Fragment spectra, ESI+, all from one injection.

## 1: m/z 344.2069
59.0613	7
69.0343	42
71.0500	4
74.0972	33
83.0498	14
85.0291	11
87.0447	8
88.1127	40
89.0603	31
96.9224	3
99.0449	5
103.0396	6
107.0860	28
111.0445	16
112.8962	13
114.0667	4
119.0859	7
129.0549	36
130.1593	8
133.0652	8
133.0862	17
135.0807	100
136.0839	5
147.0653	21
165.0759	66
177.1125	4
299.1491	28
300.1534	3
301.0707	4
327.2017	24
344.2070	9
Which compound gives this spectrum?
Losses from the precursor: C2H7N to 299.1491. Ranked ion formulas (unconfirmed): C17H30NO6+ (score 0.65, explains 89%). If C17H30NO6+: peaks explained: 299.1491 C15H23O6+, 177.1125 C8H17O4+, 165.0759 C6H13O5+, 147.0653 C6H11O4+, 135.0807 C9H11O+, 133.0862 C6H13O3+, 133.0652 C9H9O+, 129.0549 C6H9O3+, 119.0859 C9H11+, 111.0445 C6H7O2+, 107.0860 C8H11+, 103.0396 C4H7O3+, 99.0449 C5H7O2+, 89.0603 C4H9O2+, 87.0447 C4H7O2+, 85.0291 C4H5O2+, 83.0498 C5H7O+, 69.0343 C4H5O+. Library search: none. RT = 44 s

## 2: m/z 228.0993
55.0551	4 "C4H7+"
58.0660	14 "C3H8N+"
60.0817	16 "C3H10N+"
67.0549	4 "C5H7+"
70.0659	89 "C4H8N+"
71.0499	7 "C4H7O+"
72.0815	5 "C4H10N+"
82.9898	7
83.0498	12 "C5H7O+"
96.0686	8
96.0812	5 "C6H10N+"
102.1283	13
110.0716	5 "C5H8N3+"
112.8960	13
114.0554	6 "C5H8NO2+"
114.0666	31 "C4H8N3O+"
116.1435	6
117.0104	25
124.0761	10 "C7H10NO+"
124.0872	21 "C6H10N3+"
127.0154	4 "C4H3N2O3+"
132.0657	9 "C5H10NO3+ (loss of C4H4N2O)"
136.0505	11 "C6H6N3O+ (loss of C3H8O3)"
142.0864	75 "C7H12NO2+ (loss of C2H2N2O2)"
147.0207	9
150.0663	65 "C7H8N3O+ (loss of C2H6O3)"
153.1389	4
165.0314	18
168.0769	20 "C7H10N3O2+ (loss of C2H4O2)"
169.9860	11
170.0809	4
182.0926	100 "C8H12N3O2+ (loss of CH2O2)"
183.0419	22 "C7H7N2O4+ (loss of C2H7N)"
183.0960	6
196.0718	17 "C8H10N3O3+ (loss of CH4O)"
228.0981	70 "C9H14N3O4+ (precursor)"
Identity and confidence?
C9H14N3O4+; most likely C9H13N3O4 as [M+H]+. No structure assigned. RT = 39 s

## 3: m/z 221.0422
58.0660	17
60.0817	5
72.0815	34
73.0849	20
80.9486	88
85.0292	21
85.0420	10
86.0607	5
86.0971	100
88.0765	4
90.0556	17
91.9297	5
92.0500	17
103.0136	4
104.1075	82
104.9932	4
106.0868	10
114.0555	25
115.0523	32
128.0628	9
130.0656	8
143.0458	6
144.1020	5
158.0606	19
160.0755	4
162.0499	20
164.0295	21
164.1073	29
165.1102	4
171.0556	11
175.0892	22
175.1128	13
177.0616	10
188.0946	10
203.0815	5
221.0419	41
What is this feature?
Fragments with one fitting formula: 114.0555 C5H8NO2+, 90.0556 C3H8NO2+, 85.0292 C4H5O2+, 72.0815 C4H10N+. Possible markers: 85.0292 (the acylcarnitine marker). No confident formula. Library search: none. RT = 40 s

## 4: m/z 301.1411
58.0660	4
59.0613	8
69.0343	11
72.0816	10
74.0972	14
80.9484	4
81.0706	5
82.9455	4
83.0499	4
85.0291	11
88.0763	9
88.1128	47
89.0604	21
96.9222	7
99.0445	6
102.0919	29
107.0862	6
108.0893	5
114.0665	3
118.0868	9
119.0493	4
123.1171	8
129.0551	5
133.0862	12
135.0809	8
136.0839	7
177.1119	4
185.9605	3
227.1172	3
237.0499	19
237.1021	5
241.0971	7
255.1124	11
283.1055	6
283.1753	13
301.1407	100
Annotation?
Composition C16H22NaO4+; not identified further. This ion alone may not settle the call. RT = 41 s

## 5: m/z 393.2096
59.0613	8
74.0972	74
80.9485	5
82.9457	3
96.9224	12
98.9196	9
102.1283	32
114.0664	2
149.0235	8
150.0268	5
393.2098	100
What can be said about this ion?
Fragments with one fitting formula: 102.1283 C6H16N+, 74.0972 C4H12N+, 59.0613 C2H7N2+. No confident formula. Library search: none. RT = 42 s

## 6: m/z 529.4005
57.0707	8 "C4H9+"
70.0659	12 "C4H8N+"
71.0863	11 "C5H11+"
80.9485	2
85.1018	8 "C6H13+"
86.0606	3 "C4H8NO+"
88.0764	4 "C4H10NO+"
89.0604	2
99.1175	1 "C7H15+"
100.0761	3 "C5H10NO+"
101.0602	5 "C5H9O2+"
111.0444	5 "C6H7O2+"
112.1125	18 "C7H14N+"
112.8961	2
114.8931	1
116.0709	2 "C5H10NO2+"
129.0549	5 "C6H9O3+"
142.0867	3 "C7H12NO2+"
147.0658	4 "C6H11O4+"
161.1327	2 "C12H17+"
216.1227	4 "C10H18NO4+"
311.2584	6 "C19H35O3+"
312.2621	2
315.0370	7
329.2687	2 "C19H37O4+"
340.2635	3 "C23H34NO+"
358.2741	8 "C23H36NO2+"
376.2849	5 "C23H38NO3+"
400.2861	1 "C25H38NO3+"
413.3159	7 "C26H41N2O2+"
427.3309	1 "C27H43N2O2+"
487.3533	29 "C29H47N2O4+ (loss of C3H6)"
488.3549	4
511.4734	3
512.4793	2
529.4005	100 "C32H53N2O4+ (precursor)"
What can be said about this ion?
C32H53N2O4+; most likely C32H53N2O4 as [M]+. No structure assigned. Class: Steroids and steroid derivatives. RT = 40 s.
Ranked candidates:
  0.30 Rocuronium, C=CC[N+]1(C2CC3C4CCC5CC(O)C(N6CCOCC6)CC5(C)C4CCC3(C)C2OC(C)=O)CCCC1 as [M]+
  0.27 C=CC[N+]1(C2CC3C4CCC5CC(OC(C)=O)C(N6CCOCC6)CC5(C)C4CCC3(C)C2O)CCCC1 as [M]+
  0.05 C=CC[N+]1(C2(N3CCOCC3)CC3(C)C(CCC4C3CCC3(C)C(OC(C)=O)CCC43)CC2O)CCCC1 as [M]+
  0.04 C=CCC1CCCN1C1CC2C3CCC4CC(O)C(N5CCOCC5)CC4(C)C3CCC2(C)C1OC(C)=O as [M+H]+
  0.34 none of these

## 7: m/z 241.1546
58.0659	7 "C3H8N+"
59.0613	96 "C2H7N2+"
60.0565	14
60.0816	3
82.9456	4
84.0815	4 "C5H10N+"
86.0971	5 "C5H12N+"
90.9773	9
102.1283	19 "C6H16N+"
104.9928	10
112.8960	7
114.8935	10
116.1437	9 "C7H18N+"
130.1597	5
181.0256	5
184.0736	23
241.1547	100 "C12H21N2O3+ (precursor)"
Identity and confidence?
Ion formula probably C12H21N2O3+. This ion alone may not settle the call. RT = 43 s

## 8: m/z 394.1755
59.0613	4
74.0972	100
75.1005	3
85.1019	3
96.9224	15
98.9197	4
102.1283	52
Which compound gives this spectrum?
Ranked ion formulas (unconfirmed): C22H24N3O4+ (score 0.55, explains 60%). Top candidate: [M+H]+ of C22H23N3O4. If C22H24N3O4+: peaks explained: 102.1283 C6H16N+, 74.0972 C4H12N+, 59.0613 C2H7N2+. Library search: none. RT = 41 s

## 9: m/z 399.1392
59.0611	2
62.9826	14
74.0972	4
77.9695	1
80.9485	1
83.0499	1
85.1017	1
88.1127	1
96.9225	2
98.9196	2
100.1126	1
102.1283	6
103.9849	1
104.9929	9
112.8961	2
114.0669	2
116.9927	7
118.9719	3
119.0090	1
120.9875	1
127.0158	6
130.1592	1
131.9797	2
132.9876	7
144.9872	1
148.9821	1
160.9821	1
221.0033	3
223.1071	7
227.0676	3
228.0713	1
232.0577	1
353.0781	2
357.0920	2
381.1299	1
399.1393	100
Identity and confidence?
Losses from the precursor: C6H8O6 to 223.1071. Fragments with one fitting formula: 130.1592 C8H20N+, 102.1283 C6H16N+, 88.1127 C5H14N+, 85.1017 C6H13+, 83.0499 C5H7O+, 74.0972 C4H12N+, 59.0611 C2H7N2+. No confident formula. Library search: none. RT = 44 s

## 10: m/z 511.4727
55.0552	3
57.0708	55 "C4H9+"
71.0863	64 "C5H11+"
74.0974	7
80.9486	14
82.9459	3
85.1019	48 "C6H13+"
89.0607	9
96.9224	100
98.9195	27
99.1177	3
101.0602	24 "C5H9O2+"
111.0444	28 "C6H7O2+"
112.8964	6
129.0550	34 "C6H9O3+"
133.0869	7
147.0655	23 "C6H11O4+"
311.2582	23 "C19H35O3+"
329.2695	7 "C19H37O4+"
Which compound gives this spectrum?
Ion formula probably C32H63O4+. RT = 42 s

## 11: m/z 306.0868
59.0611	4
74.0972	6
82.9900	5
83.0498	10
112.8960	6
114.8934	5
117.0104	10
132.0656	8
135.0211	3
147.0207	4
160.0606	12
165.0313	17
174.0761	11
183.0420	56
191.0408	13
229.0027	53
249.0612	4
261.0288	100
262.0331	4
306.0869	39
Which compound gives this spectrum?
Losses from the precursor: C2H7N to 261.0288. Fragments with one fitting formula: 132.0656 C5H10NO3+, 83.0498 C5H7O+, 74.0972 C4H12N+. No confident formula. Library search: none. RT = 40 s

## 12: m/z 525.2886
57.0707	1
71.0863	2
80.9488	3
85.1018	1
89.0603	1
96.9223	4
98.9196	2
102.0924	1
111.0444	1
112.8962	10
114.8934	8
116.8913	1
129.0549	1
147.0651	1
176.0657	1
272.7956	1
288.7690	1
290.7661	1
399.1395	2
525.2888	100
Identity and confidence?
Ion formula probably C22H46NaO12+. This ion alone may not settle the call. RT = 42 s

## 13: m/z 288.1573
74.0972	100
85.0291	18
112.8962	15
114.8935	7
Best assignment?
Fragments with one fitting formula: 85.0291 C4H5O2+, 74.0972 C4H12N+. No confident formula. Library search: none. RT = 41 s

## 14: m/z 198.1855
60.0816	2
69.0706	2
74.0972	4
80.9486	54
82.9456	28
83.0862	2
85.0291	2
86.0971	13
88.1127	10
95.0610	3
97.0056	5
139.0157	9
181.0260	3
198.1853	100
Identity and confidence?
Ion formula probably C12H24NO+. This scan alone may not settle the call. RT = 40 s

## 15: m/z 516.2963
58.0661	4 "C3H8N+"
69.0706	5 "C5H9+"
71.0862	3
74.0608	11 "C3H8NO+"
96.9225	5
98.9196	7
116.0710	39 "C5H10NO2+"
151.0755	16 "C9H11O2+"
165.0911	9 "C10H13O2+"
174.0678	3
189.0913	14 "C12H13O2+"
202.1439	100 "C10H20NO3+"
203.1475	6
327.1592	7 "C20H23O4+"
370.2009	10 "C22H28NO4+"
399.1399	12
412.2116	5 "C24H30NO5+"
516.2957	91 "C29H42NO7+ (precursor)"
Best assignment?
[M]+ of C29H42NO7, probably COc1ccc(CC2c3cc(OC)c(OC)cc3CC[N+]2(C)CCC(=O)OCCCCCO)cc1OC. Class: Isoquinolines and derivatives. RT = 41 s.
Ranked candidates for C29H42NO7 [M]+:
  0.75 COc1ccc(CC2c3cc(OC)c(OC)cc3CC[N+]2(C)CCC(=O)OCCCCCO)cc1OC
  0.25 none of these

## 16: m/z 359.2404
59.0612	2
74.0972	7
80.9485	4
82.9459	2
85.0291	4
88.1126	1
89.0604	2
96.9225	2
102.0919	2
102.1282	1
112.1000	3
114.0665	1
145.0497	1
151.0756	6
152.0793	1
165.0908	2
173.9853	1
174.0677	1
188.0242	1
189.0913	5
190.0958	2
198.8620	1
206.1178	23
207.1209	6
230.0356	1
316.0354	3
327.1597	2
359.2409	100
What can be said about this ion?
Composition C17H36NaO6+; not identified further. This ion alone may not settle the call. RT = 41 s

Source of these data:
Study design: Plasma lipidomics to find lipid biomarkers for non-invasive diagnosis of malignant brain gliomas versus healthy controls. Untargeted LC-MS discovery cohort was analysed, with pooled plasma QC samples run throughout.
Run type: pooled QC
Dataset: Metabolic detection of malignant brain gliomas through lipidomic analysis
